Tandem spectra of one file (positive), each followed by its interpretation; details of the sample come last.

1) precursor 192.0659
146.060   1000 [C9H8NO+ (loss of CH2O2)]
147.064   108
192.066   101 [precursor]
ID: [M+H]+ of C10H9NO3; best candidate, uncertain: 5-hydroxyindole-3-acetic acid, O=C(O)Cc1c[nH]c2ccc(O)cc12. Likely class: Indoles and derivatives. It comes off at 143 s.
Ranked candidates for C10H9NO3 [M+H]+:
5-hydroxyindole-3-acetic acid, O=C(O)Cc1c[nH]c2ccc(O)cc12 0.56
(2-oxo-2,3-dihydro-1H-indol-3-yl)acetic acid, O=C(O)CC1C(O)=Nc2ccccc21 0.07
something else 0.37

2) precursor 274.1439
172.076   77 [C11H10NO+]
202.087   555 [C12H12NO2+ (loss of C4H8O)]
203.090   85
224.107   43 [C15H14NO+ (loss of CH6O2)]
255.113   27
256.097   189
256.133   447 [C16H18NO2+ (loss of H2O)]
257.056   69
257.101   35
257.137   76
274.144   1000 [precursor]
ID: Ion C16H20NO3+, likely [M+H]+ of C16H19NO3; structure open. Likely class: Quinolines and derivatives. It comes off at 143 s.
Ranked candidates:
Edulinine, COc1c(CC(O)C(C)(C)O)c(=O)n(C)c2ccccc12 as [M+H-H2O]+ 0.08
Orijanone, COc1c(CC(=O)C(C)C)c(=O)n(C)c2ccccc12 as [M+H]+ 0.07
COc1c2c(nc3c(C)cccc13)OC(C(C)(C)O)C2 as [M+H]+ (in silico) 0.04
COc1c(CC2OC2(C)C)c(=O)n(C)c2ccccc12 as [M+H]+ 0.04
something else 0.77

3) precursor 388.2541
86.097   53
87.044   56 [C4H7O2+]
89.060   1000 [C4H9O2+ (*CCOCCO)]
90.063   50
133.086   689 [C6H13O3+ (*CCOCCOCCO)]
177.112   148 [C8H17O4+ (*CCOCCOCCOCCO)]
283.175   49 [C12H27O7+ (*OCCOCCOCCOCCOCCOCCO)]
371.228   253 [C16H35O9+ (loss of NH3)]
ID: [M+NH4]+ of C16H34O9, probably Octaethylene glycol, OCCOCCOCCOCCOCCOCCOCCOCCO. Likely class: Organooxygen compounds. It comes off at 143 s.
Ranked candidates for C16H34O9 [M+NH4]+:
Octaethylene glycol, OCCOCCOCCOCCOCCOCCOCCOCCO 0.89
something else 0.11

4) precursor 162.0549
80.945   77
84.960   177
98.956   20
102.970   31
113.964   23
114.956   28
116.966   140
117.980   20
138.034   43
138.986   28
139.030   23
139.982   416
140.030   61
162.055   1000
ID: Likely magnesium adduct ion: MgC3H12N3OS+. It comes off at 144 s.

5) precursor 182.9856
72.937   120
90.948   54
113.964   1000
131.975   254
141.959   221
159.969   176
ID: Reads as inorganic or metal-containing ion. It comes off at 146 s.

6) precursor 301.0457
81.070   37
86.096   33
102.091   133
123.117   68
132.045   45 [C8H6NO+]
143.118   82
159.055   35
193.139   90
239.045   32 [C13H7N2O3+ (loss of CH2O3)]
255.040   43 [C13H7N2O4+ (loss of CH2O2)]
283.035   582
283.107   47
284.039   93
301.045   1000 [precursor]
ID: Ion C14H9N2O6+, likely [M+H]+ of C14H8N2O6; structure open. It comes off at 148 s.
Ranked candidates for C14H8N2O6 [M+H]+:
Cinnabarinic acid, Nc1c(C(=O)O)c2nc3c(C(=O)O)cccc3oc-2cc1=O 0.47
something else 0.53

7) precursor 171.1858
72.081   162 [C4H10N+ (loss of C6H13N)]
83.086   140 [C6H11+ (loss of C4H12N2)]
89.071   135
93.070   144 [C7H9+ (loss of C3H14N2)]
100.112   1000 [C6H14N+ (loss of C4H9N)]
107.086   117
109.101   113
111.081   494
113.107   235 [C6H13N2+ (loss of C4H10)]
125.096   370
130.967   235
142.147   883
148.977   335
171.186   173 [precursor]
ID: Ion C10H23N2+, likely [M+H]+ of C10H22N2; structure open. It comes off at 148 s.

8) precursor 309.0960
67.055   63 [C5H7+]
72.081   101
81.034   95 [C5H5O+]
83.049   57 [C5H7O+]
96.045   78
129.055   167 [C6H9O3+]
139.039   918 [C7H7O3+]
140.043   102
157.097   111
163.039   122 [C9H7O3+]
163.123   63
168.102   63
181.050   1000 [C9H9O4+]
182.053   105
ID: Best ion formula, uncertain: C15H17O7+. It comes off at 148 s.

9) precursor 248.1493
72.045   110 [C3H6NO+]
90.055   42 [C3H8NO2+]
116.034   55 [C4H6NO3+]
118.086   1000 [C5H12NO2+ (*NCCC(=O)OCC)]
119.090   60
184.097   78 [C9H14NO3+ (loss of C2H8O2)]
202.108   97 [C9H16NO4+ (loss of C2H6O)]
230.139   101 [C11H20NO4+ (loss of H2O)]
248.149   67 [precursor]
ID: [M+H]+ of C11H21NO5, probably CCOC(=O)CCNC(=O)C(O)C(C)(C)CO. Likely class: Carboxylic acids and derivatives. It comes off at 149 s.
Ranked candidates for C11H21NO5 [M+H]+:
CCOC(=O)CCNC(=O)C(O)C(C)(C)CO 0.74
something else 0.26

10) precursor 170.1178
72.081   148 [C4H10N+ (loss of C5H6O2)]
83.086   142 [C6H11+ (loss of C3H5NO2)]
93.070   147 [C7H9+ (loss of C2H7NO2)]
100.112   1000 [C6H14N+ (loss of C3H2O2)]
107.086   136 [C8H11+ (loss of CH5NO2)]
110.060   127 [C6H8NO+ (loss of C3H8O)]
111.081   326 [C7H11O+ (loss of C2H5NO)]
113.107   221
125.096   244 [C8H13O+ (loss of CH3NO)]
130.967   136
138.092   213 [C8H12NO+ (loss of CH4O)]
142.147   838
148.977   164
170.118   125 [precursor]
ID: Ion C9H16NO2+, likely [M+H]+ of C9H15NO2; structure open. It comes off at 151 s.

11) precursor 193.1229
91.054   77 [C7H7+]
105.070   89 [C8H9+ (loss of C4H8O2)]
107.086   182 [C8H11+ (loss of C4H6O2)]
119.086   68 [C9H11+ (loss of C3H6O2)]
131.086   69 [C10H11+ (loss of C2H6O2)]
133.102   1000 [C10H13+ (loss of C2H4O2)]
134.105   121
135.044   102 [C8H7O2+ (loss of C4H10)]
135.117   60 [C10H15+ (loss of C2H2O2)]
147.117   500 [C11H15+ (loss of CH2O2)]
165.128   80 [C11H17O+ (loss of CO)]
170.973   94
175.112   95 [C12H15O+ (loss of H2O)]
193.123   210 [precursor]
ID: Ion C12H17O2+, likely [M+H]+ of C12H16O2; structure open. It comes off at 152 s.

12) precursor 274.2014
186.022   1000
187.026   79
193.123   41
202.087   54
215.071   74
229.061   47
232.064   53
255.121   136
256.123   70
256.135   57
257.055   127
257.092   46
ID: Best ion formula, uncertain: C14H28NO4+. Much of the strong signal is not assigned to this ion. It comes off at 153 s.

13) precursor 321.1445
84.081   61 [C5H10N+]
122.060   357 [C7H8NO+]
136.076   873 [C8H10NO+]
137.079   91
150.055   482 [C8H8NO2+]
164.071   1000 [C9H10NO2+]
165.074   136
168.066   91 [C8H10NO3+]
182.082   528 [C9H12NO3+]
210.051   65
235.072   124 [C11H11N2O4+ (loss of C5H10O)]
254.040   134
261.051   59
298.050   56
ID: Best ion formula, uncertain: C16H21N2O5+. The call may need more than this one scan. It comes off at 153 s.

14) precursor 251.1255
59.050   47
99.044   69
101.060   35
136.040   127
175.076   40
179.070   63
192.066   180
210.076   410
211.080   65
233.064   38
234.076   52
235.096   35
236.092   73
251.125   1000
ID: Ion formula C12H20NaO4+; adduct and structure open. This ion alone may not settle the call. It comes off at 154 s.

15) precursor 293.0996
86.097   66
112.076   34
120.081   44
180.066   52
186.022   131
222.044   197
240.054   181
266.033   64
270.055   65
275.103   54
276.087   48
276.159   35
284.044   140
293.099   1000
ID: Small ions: 120.081 C8H10N+, 112.076 C6H10NO+, 86.097 C5H12N+. Often a marker: 120.081 (phenylalanine immonium), 86.097 (leucine or isoleucine immonium); isomers are possible. It comes off at 154 s.

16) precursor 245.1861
72.081   215 [C4H10N+]
119.086   76 [C9H11+]
121.101   1000 [C9H13+]
122.105   97
146.118   154 [C7H16NO2+ (loss of C5H9NO)]
149.096   52 [C10H13O+ (loss of C2H12N2O2)]
163.112   203 [C11H15O+ (loss of CH10N2O2)]
181.123   157 [C11H17O2+ (loss of CH8N2O)]
191.107   222
193.123   73
209.118   78
216.102   75
227.128   125
228.102   71
ID: Ion C12H25N2O3+, likely [M+H]+ of C12H24N2O3; structure open. Likely class: Carboxylic acids and derivatives. This scan alone may not settle the call. It comes off at 154 s.

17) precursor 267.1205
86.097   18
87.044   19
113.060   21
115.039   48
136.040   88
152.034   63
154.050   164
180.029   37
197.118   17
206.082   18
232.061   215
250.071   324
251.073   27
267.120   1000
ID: Best ion formula, uncertain: C12H20NaO5+. This scan alone may not settle the call. It comes off at 155 s.

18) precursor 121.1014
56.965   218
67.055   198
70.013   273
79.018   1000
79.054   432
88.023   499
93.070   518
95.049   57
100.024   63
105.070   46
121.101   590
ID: Ion formula C9H13+; adduct and structure open. This scan alone may not settle the call. Much of the strong signal is not assigned to this ion. It comes off at 155 s.

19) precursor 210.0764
57.034   79 [C3H5O+]
108.044   50 [C6H6NO+]
121.101   137
133.101   73
136.040   850 [C7H6NO2+ (loss of C3H6O2)]
137.043   72
154.050   91 [C7H8NO3+ (*Nc1ccc(O)c(C(=O)O)c1)]
163.112   57
166.086   58 [C9H12NO2+ (loss of CO2)]
192.066   1000 [C10H10NO3+ (loss of H2O)]
193.069   114
210.076   972 [precursor]
ID: [M+H]+ of C10H11NO4, probably 2-hydroxy-5-(propanoylamino)benzoic acid, CCC(=O)Nc1ccc(O)c(C(=O)O)c1. Likely class: Benzene and substituted derivatives. It comes off at 155 s.
Ranked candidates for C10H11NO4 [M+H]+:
2-hydroxy-5-(propanoylamino)benzoic acid, CCC(=O)Nc1ccc(O)c(C(=O)O)c1 0.74
5-amino-2-hydroxy-3-propanoylbenzoic acid, CCC(=O)c1cc(N)cc(C(=O)O)c1O 0.05
something else 0.21

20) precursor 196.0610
79.054   81 [C6H7+]
93.070   107 [C7H9+]
107.086   92
133.102   91
135.117   700
136.040   648 [C7H6NO2+ (loss of C2H4O2)]
136.121   123
149.961   83
152.071   78 [C8H10NO2+ (loss of CO2)]
154.050   90 [C7H8NO3+ (loss of C2H2O)]
172.978   96
178.050   1000 [C9H8NO3+ (loss of H2O)]
179.054   115
196.061   734 [precursor]
ID: [M+H]+ of C9H9NO4; best candidate, uncertain: N-Acetyl Mesalazine, CC(=O)Nc1ccc(O)c(C(=O)O)c1. It comes off at 157 s.
Ranked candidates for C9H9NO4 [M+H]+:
N-Acetyl Mesalazine, CC(=O)Nc1ccc(O)c(C(=O)O)c1 0.50
something else 0.50

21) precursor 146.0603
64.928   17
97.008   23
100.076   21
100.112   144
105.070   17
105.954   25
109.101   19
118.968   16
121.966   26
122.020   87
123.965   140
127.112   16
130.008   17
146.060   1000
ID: Best ion formula, uncertain: C9H8NO+. This scan alone may not settle the call. It comes off at 157 s.

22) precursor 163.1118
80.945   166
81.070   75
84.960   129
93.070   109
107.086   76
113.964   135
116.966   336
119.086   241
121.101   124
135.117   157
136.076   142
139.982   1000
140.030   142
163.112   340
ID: Best ion formula, uncertain: C11H15O+. Much of the strong signal is not assigned to this ion. It comes off at 158 s.

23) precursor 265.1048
72.081   131
113.024   44 [C5H5O3+]
121.065   21 [C8H9O+]
122.071   27
129.018   18 [C5H5O4+]
136.040   23
139.003   55
154.050   29
157.013   25 [C6H5O5+]
157.050   173 [C7H9O4+]
166.086   17
185.045   79 [C8H9O5+ (loss of C4H9Na)]
248.056   28
265.105   1000 [precursor]
ID: Ion C12H18NaO5+, likely [M+Na]+ of C12H18O5; structure open. This ion alone may not settle the call. It comes off at 159 s.

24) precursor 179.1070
91.054   153 [C7H7+ (loss of C4H8O2)]
111.969   198
119.086   1000 [C9H11+ (loss of C2H4O2)]
120.089   102
121.101   43 [C9H13+ (loss of C2H2O2)]
129.979   61
133.101   313 [C10H13+ (loss of CH2O2)]
137.097   139 [C9H13O+ (loss of C2H2O)]
139.964   59
157.974   47
161.096   171 [C11H13O+ (loss of H2O)]
179.107   204 [precursor]
ID: Ion C11H15O2+, likely [M+H]+ of C11H14O2; structure open. It comes off at 159 s.

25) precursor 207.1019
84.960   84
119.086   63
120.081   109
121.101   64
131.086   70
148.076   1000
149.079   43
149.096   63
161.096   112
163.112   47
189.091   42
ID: Neutral losses: CH2O2 to 161.096. Small ions: 149.096 C10H13O+, 131.086 C10H11+, 121.101 C9H13+, 119.086 C9H11+. It comes off at 160 s.

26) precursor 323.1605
124.076   198 [C7H10NO+]
136.076   81 [C8H10NO+]
164.071   1000 [C9H10NO2+]
165.074   91
182.082   761 [C9H12NO3+]
183.085   67
ID: Best ion formula, uncertain: C16H23N2O5+. It comes off at 161 s.

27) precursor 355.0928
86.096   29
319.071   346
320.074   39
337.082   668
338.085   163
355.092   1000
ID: Formula candidates: C18H15N2O6+, score 0.81. The first would be C18H14N2O6 as [M+H]+. If C18H15N2O6+: main product ions: 337.082 C18H13N2O5+, 319.071 C18H11N2O4+. Neutral losses: H2O to 337.082, 2 H2O to 319.071. It comes off at 162 s.

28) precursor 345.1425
70.066   72 [C4H8N+]
72.081   268 [C4H10N+]
86.097   370 [C5H12N+]
140.017   157
173.129   66 [C8H17N2O2+]
182.028   63
185.165   225
199.181   74
204.063   477 [C9H11NNaO3+]
205.068   44
213.161   61
309.051   78
327.062   46
345.142   1000 [precursor]
ID: Best ion formula, uncertain: C16H22N2NaO5+. This ion alone may not settle the call. It comes off at 162 s.

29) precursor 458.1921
70.066   69 [C4H8N+]
124.076   190 [C7H10NO+]
138.092   629 [C8H12NO+]
139.095   59
168.066   118 [C8H10NO3+]
286.071   60 [C15H12NO5+]
299.103   389 [C16H15N2O4+]
300.106   62
304.081   223 [C15H14NO6+]
305.085   84
317.113   1000 [C16H17N2O5+]
318.117   139
321.108   280 [C15H17N2O6+]
322.112   55
ID: Best ion formula, uncertain: C23H28N3O7+. It comes off at 162 s.

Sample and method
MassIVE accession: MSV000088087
